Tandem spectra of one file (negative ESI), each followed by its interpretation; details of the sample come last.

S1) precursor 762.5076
strong (>30%): 78.9577 [O3P-] 223.0257 152.9944
medium (5-30%): 168.0426 [C4H11NO4P-] 301.0163 411.3059 96.9681 [H2O4P-] 59.0127 [C2H3O2-] 255.2322 [C16H31O2-] 224.0269 128.0346 [C5H6NO3-] 209.1524 [C13H21O2-] 283.2674 253.2174 116.9283 196.0384 55.9070 366.8192
Call: Tentatively the lipid PE 38:6 (C43H74NO8P, [M-H]-). Estimated probability 0.57.

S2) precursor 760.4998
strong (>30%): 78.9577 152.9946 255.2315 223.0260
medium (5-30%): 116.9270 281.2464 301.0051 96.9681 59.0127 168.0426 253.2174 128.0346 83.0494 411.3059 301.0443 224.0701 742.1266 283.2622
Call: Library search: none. No confident formula.

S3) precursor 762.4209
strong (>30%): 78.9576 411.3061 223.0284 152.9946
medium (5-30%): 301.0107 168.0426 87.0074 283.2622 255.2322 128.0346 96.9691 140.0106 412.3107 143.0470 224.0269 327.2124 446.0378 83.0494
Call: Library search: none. No confident formula.

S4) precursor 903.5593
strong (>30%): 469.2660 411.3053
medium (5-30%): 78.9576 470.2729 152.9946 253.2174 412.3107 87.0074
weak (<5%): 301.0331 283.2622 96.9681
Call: Ion formula probably C47H84O14P-.

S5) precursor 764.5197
strong (>30%): 78.9577 [O3P-] 152.9941 411.3059 412.3107
medium (5-30%): 283.2622 [C18H35O2-] 96.9691 [H2O4P-] 352.0744 241.0116 301.0331 140.0106 [C2H7NO4P-] 143.0452 80.9640 59.0127 [C2H3O2-] 128.0346 [C5H6NO3-] 196.0354 [C9H8O5-•] 389.1570 413.3012 79.9560
Call: Tentatively the lipid PE 38:5 (C43H76NO8P, [M-H]-). This scan alone may not settle the call. Estimated probability 0.61.

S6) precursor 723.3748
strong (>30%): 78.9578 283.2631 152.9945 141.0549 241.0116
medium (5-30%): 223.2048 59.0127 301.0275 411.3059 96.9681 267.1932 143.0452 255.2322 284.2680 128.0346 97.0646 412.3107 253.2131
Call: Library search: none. No confident formula.

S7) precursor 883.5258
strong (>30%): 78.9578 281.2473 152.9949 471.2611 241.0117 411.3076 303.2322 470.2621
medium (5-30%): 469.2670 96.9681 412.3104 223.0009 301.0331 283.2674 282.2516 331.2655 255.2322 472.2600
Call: Probably PI 38:6, C47H79O13P, as [M-H]-. What was isolated is the M+2 isotope of that ion. Estimated probability 0.77.

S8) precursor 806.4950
strong (>30%): 255.2326 78.9579 [O3P-] 152.9950
medium (5-30%): 283.2627 [C18H35O2-] 96.9681 [H2O4P-] 301.0219 411.3059 [C22H44NaO5-] 256.2376 391.2256 [C26H31O3-] 279.2319 [C18H31O2-] 241.0116 327.2315 [C22H31O2-]
weak (<5%): 281.2514 536.8988 74.0235 59.0127
Call: Ion formula probably C42H74NNaO10P-. Another ion of the same compound would help confirm this. Estimated probability 0.81.

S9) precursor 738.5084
strong (>30%): 78.9576 [O3P-] 152.9940
medium (5-30%): 116.9270 283.2622 [C18H35O2-] 411.3059 59.0127 [C2H3O2-] 255.2322 [C16H31O2-] 301.0051 96.9681 [H2O4P-] 140.0106 [C2H7NO4P-] 128.0346 [C5H6NO3-] 143.0452 241.0116 113.0595 [C6H9O2-] 96.9589 109.0646 [C7H9O-] 325.2011 [C18H29O5-] 74.0235 [C2H4NO2-]
Call: Probably PE 36:4, C41H74NO8P, as [M-H]-. Estimated probability 0.73.

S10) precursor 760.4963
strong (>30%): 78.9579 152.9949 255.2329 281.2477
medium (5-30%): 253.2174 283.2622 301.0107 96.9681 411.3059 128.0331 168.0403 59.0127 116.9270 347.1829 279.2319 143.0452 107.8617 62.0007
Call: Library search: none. No confident formula.

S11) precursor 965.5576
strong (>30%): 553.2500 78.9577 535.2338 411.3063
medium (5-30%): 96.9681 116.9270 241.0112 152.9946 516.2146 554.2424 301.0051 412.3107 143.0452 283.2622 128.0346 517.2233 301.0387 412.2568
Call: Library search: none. No confident formula.

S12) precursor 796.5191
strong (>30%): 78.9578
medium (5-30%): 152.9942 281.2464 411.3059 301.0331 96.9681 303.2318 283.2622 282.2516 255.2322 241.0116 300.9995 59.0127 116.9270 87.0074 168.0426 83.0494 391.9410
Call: Ion formula probably C44H76O10P-.

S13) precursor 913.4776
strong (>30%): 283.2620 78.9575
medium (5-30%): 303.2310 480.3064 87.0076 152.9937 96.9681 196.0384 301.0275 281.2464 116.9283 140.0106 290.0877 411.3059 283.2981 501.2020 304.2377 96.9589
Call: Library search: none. No confident formula.

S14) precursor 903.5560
strong (>30%): 469.2669 [C25H42O6P-] 411.3062 78.9577 [O3P-]
medium (5-30%): 152.9946 96.9681 [H2O4P-] 283.2622 [C18H35O2-] 301.0275 87.0074 [C3H3O3-] 255.2322 [C16H31O2-] 96.9589 470.2612 116.9270 412.3017 241.0116 253.2174 291.9852
Call: Tentatively the lipid PI 38:3;O (C47H85O14P, [M-H]-). Estimated probability 0.61.

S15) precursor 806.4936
strong (>30%): 255.2324 78.9578 [O3P-] 152.9948 283.2626 [C18H35O2-]
medium (5-30%): 281.2464 [C18H33O2-] 301.0163 96.9681 [H2O4P-] 256.2332 59.0127 [C2H3O2-] 241.0116
weak (<5%): 411.3059 [C22H44NaO5-] 116.9270 224.0701 [C14H10NO2-] 391.2256 [C26H31O3-] 409.2362 253.2174 282.2516 269.2113
Call: Ion formula probably C42H74NNaO10P-. Another ion of the same compound would help confirm this. Estimated probability 0.84.

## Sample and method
Study organism: Rattus norvegicus
Instrument: Thermo Q Exactive HF-X Orbitrap
Preparation in this study: Cells washed with PBS, quenched in methanol, extracted with methanol:water 4:1 by freeze-thaw, reconstituted in methanol:water 7:3. HSS T3 reversed-phase UPLC, Q Exactive HF-X, positive and negative ESI, full scan m/z 75-1000 with data-dependent MS2.
Method: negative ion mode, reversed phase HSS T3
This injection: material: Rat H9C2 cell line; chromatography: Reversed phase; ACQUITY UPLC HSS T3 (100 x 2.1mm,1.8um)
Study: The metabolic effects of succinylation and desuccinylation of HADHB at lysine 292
